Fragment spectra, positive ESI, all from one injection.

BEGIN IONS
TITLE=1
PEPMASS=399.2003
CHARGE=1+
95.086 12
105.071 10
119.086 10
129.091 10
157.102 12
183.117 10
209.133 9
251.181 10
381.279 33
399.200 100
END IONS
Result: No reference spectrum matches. No confident formula. Low-mass fragments fit 157.102 C12H13+, 129.091 C7H13O2+, 119.086 C9H11+, 105.071 C8H9+, 95.086 C7H11+. Retention 192 s.

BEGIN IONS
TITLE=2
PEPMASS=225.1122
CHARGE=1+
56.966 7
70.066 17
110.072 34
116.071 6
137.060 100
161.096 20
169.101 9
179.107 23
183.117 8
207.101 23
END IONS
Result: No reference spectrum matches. No confident formula. Neutral losses: H2O to 207.101, CH2O2 to 179.107, CH2O2 + H2O to 161.096. Low-mass fragments fit 161.096 C11H13O+, 116.071 C5H10NO2+, 110.072 C5H8N3+. Retention 200 s.

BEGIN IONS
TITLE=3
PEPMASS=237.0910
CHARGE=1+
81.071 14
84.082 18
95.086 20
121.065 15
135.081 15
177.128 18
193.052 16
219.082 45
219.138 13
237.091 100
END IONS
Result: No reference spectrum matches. No confident formula. Neutral losses: H2O to 219.082. Low-mass fragments fit 121.065 C8H9O+, 95.086 C7H11+. Retention 192 s.

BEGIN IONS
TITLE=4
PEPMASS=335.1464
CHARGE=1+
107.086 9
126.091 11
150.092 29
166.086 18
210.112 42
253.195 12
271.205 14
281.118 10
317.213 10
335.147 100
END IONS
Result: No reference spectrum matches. No confident formula. Low-mass fragments fit 150.092 C9H12NO+, 126.091 C7H12NO+, 107.086 C8H11+. Retention 196 s.

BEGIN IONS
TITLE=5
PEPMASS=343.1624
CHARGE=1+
176.068 13 C8H11NNaO2+
190.084 21 C9H13NNaO2+
202.084 22 C10H13NNaO2+
254.069 35
279.134 21 C14H19N2O4+ (C3H5Na lost)
297.145 16
307.096 16
325.112 17
325.152 78 C17H22N2NaO3+ (H2O lost)
343.163 100 C17H24N2NaO4+ precursor
END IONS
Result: Tentative composition C17H24N2NaO4+. A better scan would help confirm this. Confidence 0.72. Retention 198 s.

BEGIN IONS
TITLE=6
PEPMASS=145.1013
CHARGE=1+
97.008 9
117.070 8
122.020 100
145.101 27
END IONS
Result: Composition C11H13+; not identified further. May be an in-source fragment. Much of the strong signal is not assigned to this ion. Retention 193 s.

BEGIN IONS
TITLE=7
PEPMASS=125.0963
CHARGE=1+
55.055 93 C4H7+ (C4H6O lost)
67.055 18 C5H7+ (C3H6O lost)
69.071 21 C5H9+ (C3H4O lost)
79.055 25 C6H7+ (C2H6O lost)
81.071 42 C6H9+ (C2H4O lost)
84.960 73
97.102 39 C7H13+ (CO lost)
102.971 21
107.086 19 C8H11+ (H2O lost)
125.096 100 C8H13O+ precursor
END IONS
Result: Ion C8H13O+, likely [M+H]+ of C8H12O; structure open. Confidence 0.79. Retention 194 s.

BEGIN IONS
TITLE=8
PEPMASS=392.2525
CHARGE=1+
86.097 100 C5H12N+
110.072 6 C5H8N3+
120.081 45 C8H10N+
199.181 21 C11H23N2O+
225.135 11
227.175 8 C12H23N2O2+
233.165 23 C14H21N2O+
279.170 12 C15H23N2O3+
351.120 9
374.197 6
END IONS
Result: [M+H]+ of C21H33N3O4; a weak lead is Leu-Leu-Phe, CC(C)CC(N)C(=O)NC(CC(C)C)C(=O)NC(Cc1ccccc1)C(=O)O or something close to it. Likely class: Polypeptides. Confidence 0.52. Retention 201 s.
Structure candidates for C21H33N3O4 [M+H]+, most likely first: 21% Leu-Leu-Phe, CC(C)CC(N)C(=O)NC(CC(C)C)C(=O)NC(Cc1ccccc1)C(=O)O; 5% Ile-Leu-Phe, CCC(C)C(N)C(=O)NC(CC(C)C)C(=O)NC(Cc1ccccc1)C(=O)O; 5% Leu-Ile-Phe, CCC(C)C(NC(=O)C(N)CC(C)C)C(=O)NC(Cc1ccccc1)C(=O)O; 4% Ile-Ile-Phe, CCC(C)C(N)C(=O)NC(C(=O)NC(Cc1ccccc1)C(=O)O)C(C)CC; 65% not listed

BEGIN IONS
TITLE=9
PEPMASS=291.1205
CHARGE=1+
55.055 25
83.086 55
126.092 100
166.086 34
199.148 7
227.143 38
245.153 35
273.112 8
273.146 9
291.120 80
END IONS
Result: Tentative composition C14H20NaO5+. A better scan would help confirm this. Much of the strong signal is not assigned to this ion. Retention 195 s.

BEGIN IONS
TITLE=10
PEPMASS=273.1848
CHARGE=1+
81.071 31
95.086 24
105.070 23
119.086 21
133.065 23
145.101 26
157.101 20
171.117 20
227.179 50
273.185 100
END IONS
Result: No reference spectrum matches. No confident formula. Neutral losses: CH2O2 to 227.179. Low-mass fragments fit 171.117 C13H15+, 157.101 C12H13+, 145.101 C11H13+, 119.086 C9H11+, 105.070 C8H9+, 95.086 C7H11+. Retention 198 s.

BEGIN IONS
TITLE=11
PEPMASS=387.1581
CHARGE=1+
95.086 4 C7H11+
126.092 6 C7H12NO+
180.102 100 C10H14NO2+
181.105 7
221.137 5
369.167 4
369.243 5
END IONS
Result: Tentative composition C17H27N2O6S+. A better scan would help confirm this. Confidence 0.80. Retention 197 s.

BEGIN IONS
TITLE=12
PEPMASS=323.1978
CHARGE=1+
108.081 74 C7H10N+
122.097 6 C8H12N+
156.102 10 C8H14NO2+
166.087 7 C9H12NO2+
168.102 100 C9H14NO2+
180.102 28 C10H14NO2+
182.118 9 C10H16NO2+
278.175 10 C16H24NO3+ (CH3NO lost)
305.181 6
306.170 14 C17H24NO4+ (NH3 lost)
END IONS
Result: Tentative composition C17H27N2O4+. Confidence 0.64. Retention 204 s.

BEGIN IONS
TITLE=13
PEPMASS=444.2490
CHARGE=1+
72.081 11 C4H10N+
152.070 21 C8H10NO2+
229.133 13 C14H17N2O+
250.144 13 C14H20NO3+
267.170 11
283.144 11 C17H19N2O2+
301.155 100 C17H21N2O3+
302.158 9
426.239 10 C24H32N3O4+ (H2O lost)
444.250 43 C24H34N3O5+ precursor
END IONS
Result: Ion C24H34N3O5+, likely [M+H]+ of C24H33N3O5; structure open. Likely class: Tetrapyrroles and derivatives. Confidence 0.88. Retention 203 s.

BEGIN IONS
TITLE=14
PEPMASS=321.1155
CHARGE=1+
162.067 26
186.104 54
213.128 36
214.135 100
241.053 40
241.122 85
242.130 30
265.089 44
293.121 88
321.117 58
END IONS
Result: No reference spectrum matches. Ranked ion formulas (unconfirmed): C17H21O4S+ (71% of fragment height). The first would be C17H20O4S as [M+H]+. Assuming C17H21O4S+: peaks explained: 293.121 C16H21O3S+, 265.089 C14H17O3S+, 241.122 C16H17O2+, 241.053 C11H13O4S+, 213.128 C15H17O+. Neutral losses: CO to 293.121. Retention 195 s.

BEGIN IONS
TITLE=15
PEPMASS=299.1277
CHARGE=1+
107.050 76 C7H7O+
133.065 26 C9H9O+
159.116 23
187.076 35 C12H11O2+
197.133 25 C15H17+
211.148 25 C16H19+ (C2O4 lost)
253.195 83
263.107 83 C18H15O2+ (2 H2O lost)
281.117 100 C18H17O3+ (H2O lost)
299.131 34 C18H19O4+ precursor
END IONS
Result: [M+H]+ of C18H18O4; best candidate, uncertain: Enterolactone, O=C1OCC(Cc2cccc(O)c2)C1Cc1cccc(O)c1. Confidence 0.61. Retention 196 s.
Structure candidates for C18H18O4 [M+H]+, most likely first: 61% Enterolactone, O=C1OCC(Cc2cccc(O)c2)C1Cc1cccc(O)c1; 3% 4,5-bis[(3-hydroxyphenyl)methyl]oxolan-3-one, O=C1COC(Cc2cccc(O)c2)C1Cc1cccc(O)c1; 36% not listed

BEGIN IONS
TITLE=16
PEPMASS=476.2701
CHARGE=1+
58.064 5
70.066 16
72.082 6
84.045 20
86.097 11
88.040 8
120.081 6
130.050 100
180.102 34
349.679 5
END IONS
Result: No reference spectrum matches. No confident formula. Low-mass fragments fit 130.050 C5H8NO3+, 120.081 C8H10N+, 88.040 C3H6NO2+, 86.097 C5H12N+, 84.045 C4H6NO+. Retention 193 s.

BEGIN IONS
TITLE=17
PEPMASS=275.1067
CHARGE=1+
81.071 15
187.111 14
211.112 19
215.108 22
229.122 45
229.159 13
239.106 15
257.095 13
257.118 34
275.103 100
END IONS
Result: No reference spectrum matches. No confident formula. Retention 193 s.

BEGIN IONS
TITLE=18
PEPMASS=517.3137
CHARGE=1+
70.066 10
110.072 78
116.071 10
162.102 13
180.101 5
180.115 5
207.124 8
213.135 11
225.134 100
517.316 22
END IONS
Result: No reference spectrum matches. No confident formula. Low-mass fragments fit 116.071 C5H10NO2+, 110.072 C5H8N3+. Retention 198 s.

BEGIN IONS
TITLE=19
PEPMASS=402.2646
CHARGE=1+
50.076 4
70.066 6 C4H8N+
72.081 5 C4H10N+
84.082 7 C5H10N+
86.097 8 C5H12N+
130.087 11 C6H12NO2+
182.889 5
327.335 5
333.899 5
402.263 100 C24H36NO4+ precursor
END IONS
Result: Tentative composition C24H36NO4+. A better scan would help confirm this. Confidence 0.86. Retention 192 s.
Structure candidates, most likely first: 14% Aspochalasin E, CC1=CC2C=C(C)C(C)C3C(CC(C)C)NC(=O)C23C(=O)CC(O)C(O)C(O)CC1 as [M+H-H2O]+; 9% Aspochalasin S, CC1=CC2C=C(C)C(C)C3C(CC(C)C)NC(=O)C23C(=O)CC(O)C(=O)CCC1 as [M+H]+; 5% Flavipesine A, C=C1CCC(O)C23CCC(O)(O2)C24C(=O)NC(CC(C)C)C2C(C)C(C)=CC4C13 as [M+H]+; 72% not listed

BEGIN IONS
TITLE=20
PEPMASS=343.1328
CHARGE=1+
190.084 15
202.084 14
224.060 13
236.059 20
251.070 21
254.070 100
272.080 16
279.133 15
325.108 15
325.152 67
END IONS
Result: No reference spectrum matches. No confident formula. Retention 197 s.

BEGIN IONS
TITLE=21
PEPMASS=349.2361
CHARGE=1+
81.070 21 C6H9+
95.086 22 C7H11+
105.070 22 C8H9+
107.086 23 C8H11+
147.117 70 C11H15+
225.163 30
243.174 40 C17H23O+
289.180 100 C18H25O3+ (C3H8O lost)
331.230 35
349.238 56 C21H33O4+ precursor
END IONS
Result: [M+H]+ of C21H32O4; best candidate, uncertain: Alfadolone, CC12CC(=O)C3C(CCC4CC(O)CCC43C)C1CCC2C(=O)CO. Confidence 0.51. Retention 199 s.
Structure candidates for C21H32O4 [M+H]+, most likely first: 51% Alfadolone, CC12CC(=O)C3C(CCC4CC(O)CCC43C)C1CCC2C(=O)CO; 10% CC(=O)C1(O)CCC2C3CCC4CC(O)CCC4(C)C3C(=O)CC21C; 8% CC(=O)C1CCC2C3CCC4CC(O)C(O)CC4(C)C3C(=O)CC12C; 5% CC(=O)C1(O)CCC2C3CC(=O)C4CC(O)CCC4(C)C3CCC21C; 4% CC1(O)OC2OC3CC24C(CCC14)C1CCC2CC(O)CCC2(C)C31; 22% not listed

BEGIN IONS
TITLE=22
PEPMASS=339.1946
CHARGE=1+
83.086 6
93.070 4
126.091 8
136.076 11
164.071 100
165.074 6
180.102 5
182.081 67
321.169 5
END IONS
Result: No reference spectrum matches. No confident formula. Low-mass fragments fit 136.076 C8H10NO+, 126.091 C7H12NO+, 83.086 C6H11+. Retention 201 s.

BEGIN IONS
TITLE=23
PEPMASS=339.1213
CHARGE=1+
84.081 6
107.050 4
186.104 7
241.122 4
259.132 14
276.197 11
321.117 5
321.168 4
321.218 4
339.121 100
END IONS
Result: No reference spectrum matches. No confident formula. Low-mass fragments fit 84.081 C5H10N+. Retention 194 s.

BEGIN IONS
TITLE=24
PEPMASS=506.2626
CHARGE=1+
70.066 2 C4H8N+
86.097 6 C5H12N+
120.081 3 C8H10N+
140.068 2 C5H11NNaO2+
144.081 2 C10H10N+
180.101 2 C10H14NO2+
273.121 2 C13H18N2NaO3+
335.217 2
506.261 100 C27H37N3NaO5+ precursor
END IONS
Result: [M+Na]+ of C27H37N3O5; best candidate, uncertain: CC(=O)NCCCCN(CCCNC(=O)CCc1ccc(O)cc1)C(=O)CCc1ccc(O)cc1. Another ion of the same compound would help confirm this. Confidence 0.59. Retention 202 s.

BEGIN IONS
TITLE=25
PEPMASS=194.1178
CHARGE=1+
56.966 4
58.066 21 C3H8N+
91.054 3 C7H7+
105.070 4 C8H9+ (C3H7NO2 lost)
107.050 4 C7H7O+ (C4H9NO lost)
133.101 5 C10H13+ (CH3NO2 lost)
135.044 59 C8H7O2+ (C3H9N lost)
136.047 3
147.116 5
194.118 100 C11H16NO2+ precursor
END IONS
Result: [M]+ of C11H16NO2; best candidate, uncertain: (4-carboxyphenyl)methyl-trimethylazanium, C[N+](C)(C)Cc1ccc(C(=O)O)cc1. Confidence 0.52. Retention 192 s.
Structure candidates for C11H16NO2 [M]+, most likely first: 52% (4-carboxyphenyl)methyl-trimethylazanium, C[N+](C)(C)Cc1ccc(C(=O)O)cc1; 6% (3-carboxyphenyl)methyl-trimethylazanium, C[N+](C)(C)Cc1cccc(C(=O)O)c1; 42% not listed

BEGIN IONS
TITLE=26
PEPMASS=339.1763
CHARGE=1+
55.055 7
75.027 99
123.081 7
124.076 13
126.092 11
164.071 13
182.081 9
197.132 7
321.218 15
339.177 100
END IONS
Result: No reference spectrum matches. No confident formula. Low-mass fragments fit 126.092 C7H12NO+, 124.076 C7H10NO+, 123.081 C8H11O+. Retention 198 s.

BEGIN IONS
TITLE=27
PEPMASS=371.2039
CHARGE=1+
81.071 11 C6H9+
95.086 18 C7H11+
121.101 11 C9H13+
145.101 14 C11H13+
159.117 10 C12H15+
197.133 17 C15H17+
211.148 11 C16H19+
335.236 18
353.247 72
371.203 100 C17H32NaO7+ precursor
END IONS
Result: Tentative composition C17H32NaO7+. Confidence 0.68. Retention 199 s.

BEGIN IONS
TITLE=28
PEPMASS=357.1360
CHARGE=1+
121.101 23 C9H13+
123.080 12 C8H11O+
139.112 12 C9H15O+
147.080 16 C10H11O+
171.117 16 C13H15+
211.148 38 C16H19+
229.159 100 C16H21O+
257.153 12 C17H21O2+ (H4O4S lost)
275.163 16
357.135 45 C17H25O6S+ precursor
END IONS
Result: Ion C17H25O6S+, likely [M+H]+ of C17H24O6S; structure open. Confidence 0.71. Retention 201 s.

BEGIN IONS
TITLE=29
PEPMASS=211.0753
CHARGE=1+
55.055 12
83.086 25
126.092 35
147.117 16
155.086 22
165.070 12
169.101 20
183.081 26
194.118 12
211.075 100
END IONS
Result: Composition C14H11O2+; not identified further. Retention 203 s.

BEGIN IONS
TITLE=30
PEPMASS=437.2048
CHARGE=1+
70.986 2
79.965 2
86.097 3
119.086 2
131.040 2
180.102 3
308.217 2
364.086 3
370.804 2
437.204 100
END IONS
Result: Composition C23H30N2NaO5+; not identified further. Another ion of the same compound would help confirm this. Retention 199 s.

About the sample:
Organism: Rattus norvegicus
MS platform: Q Exactive
Latitude and longitude as deposited: 42.06 N, 87.67 W
Method: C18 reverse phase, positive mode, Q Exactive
Time: time point 2
Material: feces
Treatment: prebiotic diet (GOS and polydextrose)
Strain: Sprague Dawley
Extract: methanol-water methanol-water (1:1)
Study: ONR Primary - Stool and Plasma
Keywords: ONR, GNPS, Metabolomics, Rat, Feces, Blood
